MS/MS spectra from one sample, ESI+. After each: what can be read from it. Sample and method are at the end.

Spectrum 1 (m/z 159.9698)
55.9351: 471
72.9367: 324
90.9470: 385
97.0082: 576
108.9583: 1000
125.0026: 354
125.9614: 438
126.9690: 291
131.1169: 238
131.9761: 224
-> Reads as inorganic or metal-containing ion. Estimated probability 0.80. Elutes at 0.3 min.

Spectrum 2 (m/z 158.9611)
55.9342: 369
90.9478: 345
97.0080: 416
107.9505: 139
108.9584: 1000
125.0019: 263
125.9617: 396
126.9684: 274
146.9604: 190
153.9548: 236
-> Reads as inorganic or metal-containing ion. Estimated probability 0.80. Elutes at 0.3 min.

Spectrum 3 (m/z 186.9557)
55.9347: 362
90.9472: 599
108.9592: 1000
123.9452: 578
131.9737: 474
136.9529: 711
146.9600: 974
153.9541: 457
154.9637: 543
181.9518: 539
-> Reads as inorganic or metal-containing ion. Estimated probability 0.80. Elutes at 0.3 min.

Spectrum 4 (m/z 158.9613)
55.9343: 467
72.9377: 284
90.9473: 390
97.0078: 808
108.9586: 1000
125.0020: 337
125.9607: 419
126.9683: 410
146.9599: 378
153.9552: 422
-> Reads as inorganic or metal-containing ion. Estimated probability 0.80. Elutes at 0.3 min.

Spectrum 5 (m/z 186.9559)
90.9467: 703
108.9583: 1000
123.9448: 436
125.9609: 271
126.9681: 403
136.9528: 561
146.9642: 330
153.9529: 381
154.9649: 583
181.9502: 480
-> Reads as inorganic or metal-containing ion. Estimated probability 0.80. Elutes at 0.4 min.

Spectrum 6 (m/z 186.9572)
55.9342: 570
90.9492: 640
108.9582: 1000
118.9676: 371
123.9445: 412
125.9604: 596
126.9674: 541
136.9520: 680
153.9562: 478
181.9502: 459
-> Reads as inorganic or metal-containing ion. Estimated probability 0.65. Elutes at 0.4 min.

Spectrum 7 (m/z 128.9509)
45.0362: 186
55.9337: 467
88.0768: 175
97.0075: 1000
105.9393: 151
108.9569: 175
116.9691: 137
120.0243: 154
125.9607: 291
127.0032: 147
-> Ion formula probably C2H3Cl2O2+. A better scan would help confirm this. Some main peaks are unassigned, so the spectrum may be mixed. Elutes at 0.4 min.

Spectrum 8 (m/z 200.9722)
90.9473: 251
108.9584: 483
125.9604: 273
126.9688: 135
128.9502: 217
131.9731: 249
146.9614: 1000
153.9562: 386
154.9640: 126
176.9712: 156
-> Reads as inorganic or metal-containing ion. Estimated probability 0.80. Elutes at 0.4 min.

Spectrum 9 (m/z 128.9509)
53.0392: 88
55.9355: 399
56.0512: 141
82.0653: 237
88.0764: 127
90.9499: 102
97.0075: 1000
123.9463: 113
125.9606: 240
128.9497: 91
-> Ion formula probably C2H3Cl2O2+. A better scan would help confirm this. Some main peaks are unassigned, so the spectrum may be mixed. Elutes at 0.4 min.

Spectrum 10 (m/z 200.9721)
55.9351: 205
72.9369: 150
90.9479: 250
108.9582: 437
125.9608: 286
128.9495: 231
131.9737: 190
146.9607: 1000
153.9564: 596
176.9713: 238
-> Reads as inorganic or metal-containing ion. Estimated probability 0.80. Elutes at 0.4 min.

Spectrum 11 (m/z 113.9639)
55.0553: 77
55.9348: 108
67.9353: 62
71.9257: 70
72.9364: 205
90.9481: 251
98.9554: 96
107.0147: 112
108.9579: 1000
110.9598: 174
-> Reads as inorganic or metal-containing ion. Estimated probability 0.80. Elutes at 0.4 min.

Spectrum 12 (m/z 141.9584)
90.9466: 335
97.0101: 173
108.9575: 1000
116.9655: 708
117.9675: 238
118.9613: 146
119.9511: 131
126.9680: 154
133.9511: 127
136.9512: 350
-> Reads as inorganic or metal-containing ion. Estimated probability 0.65. Elutes at 0.4 min.

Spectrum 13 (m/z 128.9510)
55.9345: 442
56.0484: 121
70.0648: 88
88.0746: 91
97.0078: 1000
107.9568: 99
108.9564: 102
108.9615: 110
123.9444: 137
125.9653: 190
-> Reads as inorganic or metal-containing ion. Estimated probability 0.65. Elutes at 0.4 min.

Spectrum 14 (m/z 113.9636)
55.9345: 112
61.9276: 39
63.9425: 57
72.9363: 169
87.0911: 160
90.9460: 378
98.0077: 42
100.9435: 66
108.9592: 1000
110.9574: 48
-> Reads as inorganic or metal-containing ion. Estimated probability 0.80. Elutes at 0.5 min.

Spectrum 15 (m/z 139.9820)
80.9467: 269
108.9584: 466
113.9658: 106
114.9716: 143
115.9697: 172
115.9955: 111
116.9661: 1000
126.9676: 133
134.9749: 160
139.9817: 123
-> Reads as inorganic or metal-containing ion. Estimated probability 0.65. Elutes at 0.5 min.

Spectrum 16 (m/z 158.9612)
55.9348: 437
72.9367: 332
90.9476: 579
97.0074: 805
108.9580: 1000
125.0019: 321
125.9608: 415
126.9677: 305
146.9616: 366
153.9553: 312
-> Reads as inorganic or metal-containing ion. Estimated probability 0.80. Elutes at 0.5 min.

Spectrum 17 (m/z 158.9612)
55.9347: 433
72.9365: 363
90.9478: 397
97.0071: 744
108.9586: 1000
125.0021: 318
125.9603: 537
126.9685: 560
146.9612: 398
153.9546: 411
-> Reads as inorganic or metal-containing ion. Estimated probability 0.80. Elutes at 0.5 min.

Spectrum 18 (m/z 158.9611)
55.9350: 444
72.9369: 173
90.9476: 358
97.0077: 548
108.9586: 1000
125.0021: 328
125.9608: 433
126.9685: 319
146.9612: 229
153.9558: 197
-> Reads as inorganic or metal-containing ion. Estimated probability 0.80. Elutes at 0.6 min.

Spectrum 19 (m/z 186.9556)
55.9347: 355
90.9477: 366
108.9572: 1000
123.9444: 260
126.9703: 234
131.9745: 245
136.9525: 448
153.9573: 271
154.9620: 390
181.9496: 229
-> Reads as inorganic or metal-containing ion. Estimated probability 0.80. Elutes at 0.6 min.

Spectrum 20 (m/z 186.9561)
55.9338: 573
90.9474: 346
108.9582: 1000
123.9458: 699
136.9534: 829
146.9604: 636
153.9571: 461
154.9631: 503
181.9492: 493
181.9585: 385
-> Reads as inorganic or metal-containing ion. Estimated probability 0.80. Elutes at 0.6 min.

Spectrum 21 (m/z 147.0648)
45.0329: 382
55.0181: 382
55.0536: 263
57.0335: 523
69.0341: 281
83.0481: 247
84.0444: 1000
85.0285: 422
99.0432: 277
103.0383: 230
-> C6H11O4+; most likely C6H10O4 as [M+H]+. No structure assigned. Estimated probability 0.71. Elutes at 0.8 min.
Peak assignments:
- 45.0329 C2H5O+
- 55.0181 C3H3O+
- 55.0536 C4H7+
- 57.0335 C3H5O+
- 69.0341 C4H5O+
- 85.0285 C4H5O2+
- 99.0432 C5H7O2+
- 103.0383 C4H7O3+
Possible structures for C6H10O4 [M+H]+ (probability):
- Isosorbide, OC1COC2C(O)COC12: 10%
- 2,6-dioxabicyclo[3.2.1]octane-4,8-diol, OC1COC2COC1C2O: 3%
- 5-hydroxy-2-methyl-1,3-dioxane-4-carbaldehyde, CC1OCC(O)C(C=O)O1: 3%
- other: 84%

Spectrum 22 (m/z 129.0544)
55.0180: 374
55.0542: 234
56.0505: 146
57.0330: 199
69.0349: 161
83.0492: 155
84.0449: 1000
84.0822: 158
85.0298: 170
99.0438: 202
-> Neutral losses: CH2O to 99.0438, CH2O2 to 83.0492, C2H2O3 to 55.0542. By mass alone: 84.0449 C4H6NO+, 57.0330 C3H5O+, 55.0542 C4H7+, 55.0180 C3H3O+. Commonly read as 84.0449 (glutamate or glutamine fragment), though other structures fit. Elutes at 0.8 min.

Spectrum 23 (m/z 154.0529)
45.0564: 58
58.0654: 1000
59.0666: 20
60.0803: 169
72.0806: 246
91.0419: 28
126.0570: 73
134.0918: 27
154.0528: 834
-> C4H12NO3S+; most likely C4H11NO3S as [M+H]+. No structure assigned. A better scan would help confirm this. Estimated probability 0.90. Elutes at 0.8 min.
Peak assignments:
- 58.0654 C3H8N+
- 60.0803 C3H10N+
- 72.0806 C4H10N+
- 154.0528 C4H12NO3S+ (precursor)
Possible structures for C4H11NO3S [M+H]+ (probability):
- 2-(ethylamino)ethanesulfonic acid, CCNCCS(=O)(=O)O: 20%
- 2-(Dimethylamino)ethanesulfonic acid, CN(C)CCS(=O)(=O)O: 12%
- other: 68%

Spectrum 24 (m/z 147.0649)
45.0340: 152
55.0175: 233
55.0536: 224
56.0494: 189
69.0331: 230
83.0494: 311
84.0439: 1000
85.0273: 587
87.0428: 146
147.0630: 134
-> Ion formula C6H11O4+; adduct and structure open. A better scan would help confirm this. Elutes at 0.8 min.

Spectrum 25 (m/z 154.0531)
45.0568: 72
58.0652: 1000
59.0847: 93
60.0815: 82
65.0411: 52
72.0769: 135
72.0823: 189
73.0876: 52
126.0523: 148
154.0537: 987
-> C4H12NO3S+; most likely C4H11NO3S as [M+H]+. No structure assigned. Estimated probability 0.89. Elutes at 0.8 min.
Peak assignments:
- 58.0652 C3H8N+
- 59.0847 C4H11+
- 60.0815 C3H10N+
- 154.0537 C4H12NO3S+ (precursor)
Possible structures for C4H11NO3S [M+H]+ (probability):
- 2-(Dimethylamino)ethanesulfonic acid, CN(C)CCS(=O)(=O)O: 11%
- 2-(ethylamino)ethanesulfonic acid, CCNCCS(=O)(=O)O: 5%
- other: 84%

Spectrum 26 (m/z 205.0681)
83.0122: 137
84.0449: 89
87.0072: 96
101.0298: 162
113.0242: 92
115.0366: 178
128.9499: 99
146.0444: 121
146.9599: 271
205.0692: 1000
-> Ion formula probably C6H14NaO6+. A better scan would help confirm this. Elutes at 0.9 min.

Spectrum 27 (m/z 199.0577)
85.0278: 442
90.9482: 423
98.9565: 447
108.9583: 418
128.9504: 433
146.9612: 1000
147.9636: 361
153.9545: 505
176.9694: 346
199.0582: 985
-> Ion formula C7H12NaO5+; adduct and structure open. Another ion of the same compound would help confirm this. Some main peaks are unassigned, so the spectrum may be mixed. Elutes at 1.0 min.

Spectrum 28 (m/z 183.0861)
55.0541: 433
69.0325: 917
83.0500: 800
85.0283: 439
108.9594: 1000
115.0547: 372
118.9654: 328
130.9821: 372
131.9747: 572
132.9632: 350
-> By mass alone: 83.0500 C5H7O+. Elutes at 1.0 min.

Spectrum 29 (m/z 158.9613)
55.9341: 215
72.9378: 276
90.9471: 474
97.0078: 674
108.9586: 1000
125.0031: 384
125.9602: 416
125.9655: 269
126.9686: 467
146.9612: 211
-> Reads as inorganic or metal-containing ion. Estimated probability 0.80. Elutes at 1.1 min.

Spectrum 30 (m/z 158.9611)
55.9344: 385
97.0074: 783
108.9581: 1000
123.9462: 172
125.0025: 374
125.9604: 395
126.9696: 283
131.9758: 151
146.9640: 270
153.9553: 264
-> Reads as inorganic or metal-containing ion. Estimated probability 0.80. Elutes at 1.1 min.

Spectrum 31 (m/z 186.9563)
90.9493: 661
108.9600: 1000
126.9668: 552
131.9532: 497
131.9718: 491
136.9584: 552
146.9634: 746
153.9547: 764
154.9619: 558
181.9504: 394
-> Reads as inorganic or metal-containing ion. Estimated probability 0.65. Elutes at 1.1 min.

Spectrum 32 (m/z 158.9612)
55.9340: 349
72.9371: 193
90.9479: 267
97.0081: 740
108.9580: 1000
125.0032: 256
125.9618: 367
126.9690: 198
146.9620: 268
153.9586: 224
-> Reads as inorganic or metal-containing ion. Estimated probability 0.80. Elutes at 1.1 min.

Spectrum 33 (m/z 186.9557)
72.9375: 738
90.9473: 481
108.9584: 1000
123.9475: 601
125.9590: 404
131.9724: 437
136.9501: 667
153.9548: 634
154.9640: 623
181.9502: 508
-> Reads as inorganic or metal-containing ion. Estimated probability 0.65. Elutes at 1.1 min.

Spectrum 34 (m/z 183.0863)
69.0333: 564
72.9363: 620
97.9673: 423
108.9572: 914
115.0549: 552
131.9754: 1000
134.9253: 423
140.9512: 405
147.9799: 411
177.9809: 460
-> No confident match or formula. Elutes at 1.1 min.

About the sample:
Source: Dictyotales
MS platform: UHPLC-ESI-MS qTof
Preparation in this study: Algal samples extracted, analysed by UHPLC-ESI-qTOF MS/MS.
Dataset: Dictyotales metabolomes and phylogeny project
